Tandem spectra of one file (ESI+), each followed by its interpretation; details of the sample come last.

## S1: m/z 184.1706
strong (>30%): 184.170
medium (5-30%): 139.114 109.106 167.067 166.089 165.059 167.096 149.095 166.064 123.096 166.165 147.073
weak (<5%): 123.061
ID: Best ion formula, uncertain: C11H22NO+. May be an in-source fragment. Observed at 2.7 min.

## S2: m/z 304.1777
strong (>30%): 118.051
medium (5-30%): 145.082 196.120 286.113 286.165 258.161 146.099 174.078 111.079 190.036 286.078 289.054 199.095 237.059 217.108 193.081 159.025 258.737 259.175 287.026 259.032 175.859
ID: Ranked ion formulas (unconfirmed): C14H26NO6+ (44% of fragment height). Observed at 2.3 min.

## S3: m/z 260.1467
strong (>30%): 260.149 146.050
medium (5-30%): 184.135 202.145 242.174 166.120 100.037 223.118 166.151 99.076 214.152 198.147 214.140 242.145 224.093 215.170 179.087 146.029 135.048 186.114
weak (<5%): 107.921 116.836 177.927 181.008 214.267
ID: Best ion formula, uncertain: C12H22NO5+. A better scan would help confirm this. Observed at 2.3 min.

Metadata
Species: Homo sapiens
Acquired on: maXis
Method: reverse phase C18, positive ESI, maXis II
Clinical group: deceased
Extract: 80% methanol
Material: skin swab
Treatment: decomposition of donor body outdoors
Study: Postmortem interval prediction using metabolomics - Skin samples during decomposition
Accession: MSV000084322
